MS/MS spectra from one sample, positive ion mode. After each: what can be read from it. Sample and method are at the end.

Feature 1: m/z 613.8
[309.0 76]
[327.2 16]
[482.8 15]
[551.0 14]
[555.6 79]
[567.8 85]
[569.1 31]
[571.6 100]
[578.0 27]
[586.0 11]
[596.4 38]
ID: Reads as inorganic or metal-containing ion. Estimated probability 0.65. Observed at 31.3 min. CE 35.

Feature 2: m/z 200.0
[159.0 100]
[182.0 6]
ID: Reads as inorganic or metal-containing ion. Estimated probability 0.65. Observed at 34.2 min. CE 35.

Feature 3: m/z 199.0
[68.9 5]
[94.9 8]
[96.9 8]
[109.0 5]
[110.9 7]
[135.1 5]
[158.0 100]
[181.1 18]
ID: Reads as inorganic or metal-containing ion. Estimated probability 0.65. The spectrum may be mixed. Observed at 38.6 min. CE 35.

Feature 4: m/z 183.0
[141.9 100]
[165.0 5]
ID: Reads as inorganic or metal-containing ion. Estimated probability 0.65. The spectrum may be mixed. Observed at 30.2 min. CE 35.

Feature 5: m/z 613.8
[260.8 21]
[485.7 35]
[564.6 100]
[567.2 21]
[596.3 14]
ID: Reads as inorganic or metal-containing ion. Estimated probability 0.65. The spectrum may be mixed. Observed at 36.6 min. CE 35.

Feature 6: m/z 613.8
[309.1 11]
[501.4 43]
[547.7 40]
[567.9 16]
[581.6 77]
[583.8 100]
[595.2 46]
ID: Reads as inorganic or metal-containing ion. Estimated probability 0.65. Observed at 33.9 min. CE 35.

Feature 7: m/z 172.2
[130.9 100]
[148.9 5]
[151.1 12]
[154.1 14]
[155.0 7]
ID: Ion formula probably C10H22NO+. Observed at 31.8 min. CE 35.

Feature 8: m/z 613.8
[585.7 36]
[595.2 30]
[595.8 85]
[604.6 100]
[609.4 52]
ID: Reads as inorganic or metal-containing ion. Estimated probability 0.65. The spectrum may be mixed. Observed at 34.9 min. CE 35.

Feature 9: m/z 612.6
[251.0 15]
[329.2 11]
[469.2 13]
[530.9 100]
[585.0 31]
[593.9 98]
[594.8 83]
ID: Reads as inorganic or metal-containing ion. Estimated probability 0.65. Observed at 38.5 min. CE 35.

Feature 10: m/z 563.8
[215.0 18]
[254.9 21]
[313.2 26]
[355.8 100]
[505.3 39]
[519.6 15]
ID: Reads as inorganic or metal-containing ion. Estimated probability 0.65. Observed at 37.7 min. CE 35.

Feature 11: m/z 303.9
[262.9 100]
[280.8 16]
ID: Reads as inorganic or metal-containing ion. Estimated probability 0.65. Observed at 31.0 min. CE 35.

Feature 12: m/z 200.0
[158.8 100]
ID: Reads as inorganic or metal-containing ion. Estimated probability 0.65. Observed at 34.6 min. CE 35.

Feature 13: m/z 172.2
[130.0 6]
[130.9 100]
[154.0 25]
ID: Ion formula probably C10H22NO+. Observed at 31.4 min. CE 35.

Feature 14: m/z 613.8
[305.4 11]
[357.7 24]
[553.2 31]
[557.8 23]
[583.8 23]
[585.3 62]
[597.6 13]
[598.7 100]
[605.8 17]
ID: Reads as inorganic or metal-containing ion. Estimated probability 0.65. Observed at 30.4 min. CE 35.

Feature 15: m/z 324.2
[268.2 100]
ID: Ion formula probably C20H26N3O+. Estimated probability 0.62. Observed at 35.5 min. CE 35.

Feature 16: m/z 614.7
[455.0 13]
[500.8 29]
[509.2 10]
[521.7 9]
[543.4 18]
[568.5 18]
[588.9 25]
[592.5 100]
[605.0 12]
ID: Reads as inorganic or metal-containing ion. Estimated probability 0.65. Observed at 36.8 min. CE 35.

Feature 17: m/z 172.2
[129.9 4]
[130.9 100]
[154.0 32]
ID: Ion formula probably C10H22NO+. Observed at 30.3 min. CE 35.

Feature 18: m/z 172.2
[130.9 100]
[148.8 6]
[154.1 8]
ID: Ion formula probably C10H22NO+. Observed at 29.9 min. CE 35.

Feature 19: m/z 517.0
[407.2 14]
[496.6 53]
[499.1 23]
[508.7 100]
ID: Reads as inorganic or metal-containing ion. Estimated probability 0.65. The spectrum may be mixed. Observed at 38.0 min. CE 35.

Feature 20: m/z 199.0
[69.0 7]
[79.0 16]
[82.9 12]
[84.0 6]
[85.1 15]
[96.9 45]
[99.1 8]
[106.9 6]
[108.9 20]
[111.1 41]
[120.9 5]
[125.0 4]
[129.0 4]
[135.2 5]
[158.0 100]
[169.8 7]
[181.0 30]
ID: Reads as inorganic or metal-containing ion. Estimated probability 0.65. Observed at 29.7 min. CE 35.

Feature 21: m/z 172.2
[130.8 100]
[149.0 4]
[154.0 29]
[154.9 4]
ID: Ion formula probably C10H22NO+. Observed at 33.5 min. CE 35.

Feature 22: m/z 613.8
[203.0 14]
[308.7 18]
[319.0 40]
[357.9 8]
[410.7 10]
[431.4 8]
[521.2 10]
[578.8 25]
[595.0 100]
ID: Reads as inorganic or metal-containing ion. Estimated probability 0.65. Observed at 38.6 min. CE 35.

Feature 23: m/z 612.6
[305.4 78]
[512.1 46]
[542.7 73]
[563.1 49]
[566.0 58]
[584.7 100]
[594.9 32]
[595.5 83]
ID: Reads as inorganic or metal-containing ion. Estimated probability 0.65. Observed at 33.8 min. CE 35.

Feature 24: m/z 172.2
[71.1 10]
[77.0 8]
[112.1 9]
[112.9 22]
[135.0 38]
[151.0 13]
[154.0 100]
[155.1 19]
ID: Ion formula probably C10H22NO+. The spectrum may be mixed. Observed at 38.5 min. CE 35.

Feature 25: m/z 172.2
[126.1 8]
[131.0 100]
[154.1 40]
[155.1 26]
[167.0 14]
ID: Ion formula probably C10H22NO+. Observed at 34.5 min. CE 35.

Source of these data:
MS platform: LTQ-FT (Thermo Fisher Scientific)
Sample: blank injection
Project: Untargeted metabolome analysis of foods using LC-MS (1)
